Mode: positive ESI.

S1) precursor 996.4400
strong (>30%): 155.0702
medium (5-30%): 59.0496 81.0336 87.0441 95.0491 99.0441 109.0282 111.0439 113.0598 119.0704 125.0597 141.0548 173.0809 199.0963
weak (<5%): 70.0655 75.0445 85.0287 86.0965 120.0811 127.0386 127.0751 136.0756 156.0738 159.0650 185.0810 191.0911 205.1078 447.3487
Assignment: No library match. No confident formula. Low-mass fragments fit 155.0702 C8H11O3+, 141.0548 C7H9O3+, 125.0597 C7H9O2+, 119.0704 C5H11O3+, 113.0598 C6H9O2+, 111.0439 C6H7O2+, 99.0441 C5H7O2+, 95.0491 C6H7O+, 87.0441 C4H7O2+, 81.0336 C5H5O+, 59.0496 C3H7O+. tR 5.3 min.

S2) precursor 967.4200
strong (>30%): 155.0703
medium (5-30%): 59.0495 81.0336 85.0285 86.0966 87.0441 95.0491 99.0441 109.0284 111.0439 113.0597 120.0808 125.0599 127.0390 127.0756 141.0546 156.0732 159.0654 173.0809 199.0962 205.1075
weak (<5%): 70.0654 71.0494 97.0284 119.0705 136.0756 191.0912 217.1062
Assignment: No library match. No confident formula. Low-mass fragments fit 155.0703 C8H11O3+, 141.0546 C7H9O3+, 127.0756 C7H11O2+, 127.0390 C6H7O3+, 125.0599 C7H9O2+, 120.0808 C8H10N+, 113.0597 C6H9O2+, 111.0439 C6H7O2+, 109.0284 C6H5O2+, 99.0441 C5H7O2+, 95.0491 C6H7O+, 87.0441 C4H7O2+, 86.0966 C5H12N+, 85.0285 C4H5O2+, 81.0336 C5H5O+, 59.0495 C3H7O+. tR 5.3 min.

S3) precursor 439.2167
strong (>30%): 59.0496 [C3H7O+] 87.0441 [C4H7O2+] 99.0441 [C5H7O2+] 119.0702 [C5H11O3+] 141.0545 [C7H9O3+] 155.0703 [C8H11O3+]
medium (5-30%): 81.0337 [C5H5O+] 85.0284 [C4H5O2+] 95.0490 [C6H7O+] 97.0646 [C6H9O+] 109.0285 [C6H5O2+] 111.0439 [C6H7O2+] 113.0597 [C6H9O2+] 125.0597 [C7H9O2+] 127.0389 [C6H7O3+] 127.0755 [C7H11O2+] 143.0707 [C7H11O3+] 173.0810 [C8H13O4+] 199.0962 [C10H15O4+] 217.1073 [C10H17O5+]
weak (<5%): 71.0492 [C4H7O+] 75.0444 [C3H7O2+] 89.0598 [C4H9O2+] 97.0285 [C5H5O2+] 156.0743 159.0652 [C7H11O4+] 241.8267 280.2454
Assignment: Best ion formula, uncertain: C19H35O11+. tR 5.3 min.

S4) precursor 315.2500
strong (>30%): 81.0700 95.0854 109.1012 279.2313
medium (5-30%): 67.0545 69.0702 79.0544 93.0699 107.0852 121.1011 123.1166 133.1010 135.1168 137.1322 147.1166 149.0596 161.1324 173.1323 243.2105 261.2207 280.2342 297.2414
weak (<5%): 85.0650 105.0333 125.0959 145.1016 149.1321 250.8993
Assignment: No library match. No confident formula. Low-mass fragments fit 109.1012 C8H13+, 107.0852 C8H11+, 95.0854 C7H11+, 93.0699 C7H9+, 81.0700 C6H9+, 79.0544 C6H7+, 69.0702 C5H9+, 67.0545 C5H7+. tR 5.3 min.

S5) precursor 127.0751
strong (>30%): 81.0336 [C5H5O+ (C2H6O lost)] 84.9597 95.0491 [C6H7O+ (CH4O lost)] 127.0754 [precursor]
medium (5-30%): 53.0391 [C4H5+ (C3H6O2 lost)] 56.9652 67.0546 [C5H7+ (C2H4O2 lost)] 67.9351 69.0337 [C4H5O+ (C3H6O lost)] 71.0494 [C4H7O+ (C3H4O lost)] 82.0653 83.0129 [C4H3O2+ (C3H8 lost)] 92.0182 97.0281 [C5H5O2+ (C2H6 lost)] 97.0648 [C6H9O+ (CH2O lost)] 99.0439 [C5H7O2+ (C2H4 lost)] 102.9701 109.0283 112.0518
weak (<5%): 55.0183 [C3H3O+ (C4H8O lost)] 64.9550 65.0391 82.0413 84.0446 85.0286 [C4H5O2+ (C3H6 lost)] 100.0759 103.9562 120.9806
Assignment: Likely formula C7H10O2 ([M+H]+, ion C7H11O2+). tR 5.3 min.

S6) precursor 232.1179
strong (>30%): 96.0442 [C5H6NO+] 99.0440 [C5H7O2+] 108.0445 [C6H6NO+] 126.0549 [C6H8NO2+] 127.0754 [C7H11O2+] 140.0705 [C7H10NO2+ (C3H8O3 lost)] 141.0544 [C7H9O3+ (C3H9NO2 lost)] 168.0654 [C8H10NO3+ (C2H8O2 lost)] 232.1176 [precursor]
medium (5-30%): 59.0496 [C3H7O+] 68.0498 [C4H6N+] 71.0495 [C4H7O+] 73.0652 [C4H9O+] 81.0335 [C5H5O+] 84.0445 [C4H6NO+] 85.0286 [C4H5O2+] 87.0442 [C4H7O2+] 95.0490 [C6H7O+] 97.0282 [C5H5O2+] 98.0601 [C5H8NO+] 109.0283 [C6H5O2+] 112.0758 [C6H10NO+] 114.0549 [C5H8NO2+] 155.0699 [C8H11O3+ (C2H7NO2 lost)] 158.0812 [C7H12NO3+ (C3H6O2 lost)] 173.0810 [C8H13O4+ (C2H5NO lost)] 182.0807 [C9H12NO3+ (CH6O2 lost)] 200.0915 [C9H14NO4+ (CH4O lost)]
Assignment: Best ion formula, uncertain: C10H18NO5+. tR 5.3 min.

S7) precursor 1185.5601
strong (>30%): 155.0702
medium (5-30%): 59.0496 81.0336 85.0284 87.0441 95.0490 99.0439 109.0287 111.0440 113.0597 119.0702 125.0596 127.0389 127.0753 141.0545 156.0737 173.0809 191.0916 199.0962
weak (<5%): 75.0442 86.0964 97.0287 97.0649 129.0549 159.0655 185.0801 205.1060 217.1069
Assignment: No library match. No confident formula. Low-mass fragments fit 155.0702 C8H11O3+, 141.0545 C7H9O3+, 127.0753 C7H11O2+, 127.0389 C6H7O3+, 125.0596 C7H9O2+, 119.0702 C5H11O3+, 113.0597 C6H9O2+, 111.0440 C6H7O2+, 109.0287 C6H5O2+, 99.0439 C5H7O2+, 95.0490 C6H7O+, 87.0441 C4H7O2+, 85.0284 C4H5O2+, 81.0336 C5H5O+, 59.0496 C3H7O+. tR 5.3 min.

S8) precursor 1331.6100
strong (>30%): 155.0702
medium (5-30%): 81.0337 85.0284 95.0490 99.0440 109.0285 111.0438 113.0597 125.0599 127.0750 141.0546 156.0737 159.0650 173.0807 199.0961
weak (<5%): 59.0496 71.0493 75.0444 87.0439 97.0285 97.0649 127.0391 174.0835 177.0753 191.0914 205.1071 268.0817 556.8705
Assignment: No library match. No confident formula. Low-mass fragments fit 155.0702 C8H11O3+, 141.0546 C7H9O3+, 125.0599 C7H9O2+, 113.0597 C6H9O2+, 109.0285 C6H5O2+, 99.0440 C5H7O2+, 95.0490 C6H7O+, 85.0284 C4H5O2+, 81.0337 C5H5O+. tR 5.4 min.

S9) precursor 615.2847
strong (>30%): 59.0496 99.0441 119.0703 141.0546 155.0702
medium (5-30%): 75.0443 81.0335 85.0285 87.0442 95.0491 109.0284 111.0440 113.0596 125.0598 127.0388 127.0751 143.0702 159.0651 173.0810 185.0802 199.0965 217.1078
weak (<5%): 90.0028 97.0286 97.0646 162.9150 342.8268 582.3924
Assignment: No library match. No confident formula. Low-mass fragments fit 155.0702 C8H11O3+, 143.0702 C7H11O3+, 141.0546 C7H9O3+, 125.0598 C7H9O2+, 119.0703 C5H11O3+, 113.0596 C6H9O2+, 111.0440 C6H7O2+, 109.0284 C6H5O2+, 99.0441 C5H7O2+, 95.0491 C6H7O+, 87.0442 C4H7O2+, 85.0285 C4H5O2+, 81.0335 C5H5O+, 75.0443 C3H7O2+, 59.0496 C3H7O+. tR 5.4 min.

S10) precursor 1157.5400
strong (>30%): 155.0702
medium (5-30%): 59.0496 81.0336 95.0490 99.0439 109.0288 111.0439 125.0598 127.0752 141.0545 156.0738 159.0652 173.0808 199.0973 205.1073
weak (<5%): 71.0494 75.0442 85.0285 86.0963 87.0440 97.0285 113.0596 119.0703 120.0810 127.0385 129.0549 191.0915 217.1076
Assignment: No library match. No confident formula. Low-mass fragments fit 155.0702 C8H11O3+, 141.0545 C7H9O3+, 127.0752 C7H11O2+, 125.0598 C7H9O2+, 111.0439 C6H7O2+, 109.0288 C6H5O2+, 99.0439 C5H7O2+, 95.0490 C6H7O+, 81.0336 C5H5O+, 59.0496 C3H7O+. tR 5.4 min.

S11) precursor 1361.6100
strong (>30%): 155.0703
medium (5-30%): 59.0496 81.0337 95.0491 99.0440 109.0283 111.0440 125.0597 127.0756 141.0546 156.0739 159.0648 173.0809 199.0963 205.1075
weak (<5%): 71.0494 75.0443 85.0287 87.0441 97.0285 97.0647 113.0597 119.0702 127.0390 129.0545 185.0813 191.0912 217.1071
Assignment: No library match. No confident formula. Low-mass fragments fit 155.0703 C8H11O3+, 141.0546 C7H9O3+, 127.0756 C7H11O2+, 125.0597 C7H9O2+, 111.0440 C6H7O2+, 109.0283 C6H5O2+, 99.0440 C5H7O2+, 95.0491 C6H7O+, 81.0337 C5H5O+, 59.0496 C3H7O+. tR 5.4 min.

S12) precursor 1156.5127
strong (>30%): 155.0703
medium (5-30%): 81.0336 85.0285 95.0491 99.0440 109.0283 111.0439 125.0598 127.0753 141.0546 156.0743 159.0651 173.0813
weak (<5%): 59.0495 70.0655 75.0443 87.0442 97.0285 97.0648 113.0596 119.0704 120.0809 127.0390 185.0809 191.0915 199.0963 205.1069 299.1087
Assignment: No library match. No confident formula. Low-mass fragments fit 155.0703 C8H11O3+, 141.0546 C7H9O3+, 127.0753 C7H11O2+, 125.0598 C7H9O2+, 111.0439 C6H7O2+, 109.0283 C6H5O2+, 99.0440 C5H7O2+, 95.0491 C6H7O+, 85.0285 C4H5O2+, 81.0336 C5H5O+. tR 5.4 min.

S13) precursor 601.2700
strong (>30%): 141.0549 [C7H9O3+] 155.0702 [C8H11O3+]
medium (5-30%): 59.0496 [C3H7O+] 81.0337 [C5H5O+] 85.0284 [C4H5O2+] 87.0439 [C4H7O2+] 95.0489 [C6H7O+] 99.0440 [C5H7O2+] 109.0283 [C6H5O2+] 111.0441 [C6H7O2+] 119.0703 [C5H11O3+] 125.0596 [C7H9O2+] 127.0391 [C6H7O3+] 159.0652 [C7H11O4+] 173.0809 [C8H13O4+] 185.0808 [C9H13O4+] 199.0960 [C10H15O4+]
weak (<5%): 71.0491 75.0444 [C3H7O2+] 89.0598 97.0283 [C5H5O2+] 113.0596 [C6H9O2+] 127.0751 143.0701 [C7H11O3+] 156.0742 205.1082 217.1073 [C10H17O5+] 484.4252
Assignment: Best ion formula, uncertain: C25H45O16+. tR 5.4 min.

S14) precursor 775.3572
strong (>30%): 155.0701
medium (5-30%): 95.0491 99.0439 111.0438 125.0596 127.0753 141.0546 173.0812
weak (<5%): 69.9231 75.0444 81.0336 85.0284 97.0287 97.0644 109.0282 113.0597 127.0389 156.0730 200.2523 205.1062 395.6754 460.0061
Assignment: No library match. No confident formula. Low-mass fragments fit 155.0701 C8H11O3+, 141.0546 C7H9O3+, 127.0753 C7H11O2+, 125.0596 C7H9O2+, 99.0439 C5H7O2+, 95.0491 C6H7O+. tR 5.4 min.

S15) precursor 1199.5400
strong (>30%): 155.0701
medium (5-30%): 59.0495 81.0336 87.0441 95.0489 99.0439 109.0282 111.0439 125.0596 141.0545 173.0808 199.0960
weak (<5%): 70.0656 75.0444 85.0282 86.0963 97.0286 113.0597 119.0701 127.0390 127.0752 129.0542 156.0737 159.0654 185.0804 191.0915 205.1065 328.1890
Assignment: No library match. No confident formula. Low-mass fragments fit 155.0701 C8H11O3+, 141.0545 C7H9O3+, 125.0596 C7H9O2+, 111.0439 C6H7O2+, 99.0439 C5H7O2+, 87.0441 C4H7O2+, 81.0336 C5H5O+, 59.0495 C3H7O+. tR 5.4 min.

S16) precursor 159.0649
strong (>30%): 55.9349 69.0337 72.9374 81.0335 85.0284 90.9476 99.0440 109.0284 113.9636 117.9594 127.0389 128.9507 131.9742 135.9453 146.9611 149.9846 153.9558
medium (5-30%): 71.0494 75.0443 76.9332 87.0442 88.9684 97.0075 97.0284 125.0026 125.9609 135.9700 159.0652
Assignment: Best ion formula, uncertain: C7H11O4+. Some main peaks are unassigned, so the spectrum may be mixed. tR 5.5 min.

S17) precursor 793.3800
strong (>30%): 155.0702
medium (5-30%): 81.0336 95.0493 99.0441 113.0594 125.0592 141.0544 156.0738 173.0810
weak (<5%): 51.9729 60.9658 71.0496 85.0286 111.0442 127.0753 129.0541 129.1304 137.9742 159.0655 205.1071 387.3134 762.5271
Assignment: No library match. No confident formula. Low-mass fragments fit 155.0702 C8H11O3+, 141.0544 C7H9O3+, 99.0441 C5H7O2+, 95.0493 C6H7O+, 81.0336 C5H5O+. tR 5.5 min.

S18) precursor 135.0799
strong (>30%): 107.0855 [C8H11+ (CO lost)]
medium (5-30%): 91.0541 [C7H7+ (C2H4O lost)] 105.0699 [C8H9+ (CH2O lost)] 108.0889 109.0648 [C7H9O+ (C2H2 lost)] 135.0805 [precursor]
weak (<5%): 79.0546 91.0004 100.0058 119.0605
Assignment: Likely formula C9H10O ([M+H]+, ion C9H11O+). tR 5.5 min.
Ranked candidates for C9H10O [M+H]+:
  3,4-Dimethylbenzaldehyde, Cc1ccc(C=O)cc1C: 15%
  2,4-Dimethylbenzaldehyde, Cc1ccc(C=O)c(C)c1: 7%
  3,5-Dimethylbenzaldehyde, Cc1cc(C)cc(C=O)c1: 4%
  none of these: 74%

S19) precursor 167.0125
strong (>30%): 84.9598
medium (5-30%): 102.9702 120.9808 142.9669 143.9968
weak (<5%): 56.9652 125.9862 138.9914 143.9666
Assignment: Reads as inorganic or metal-containing ion. tR 5.5 min.

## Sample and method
Species: Homo sapiens
MS platform: Q Exactive
Preparation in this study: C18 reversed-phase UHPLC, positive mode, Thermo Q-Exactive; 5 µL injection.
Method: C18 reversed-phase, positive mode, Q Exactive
Time: 12:00
Study: SEED - - part 1 Jan 2018
MassIVE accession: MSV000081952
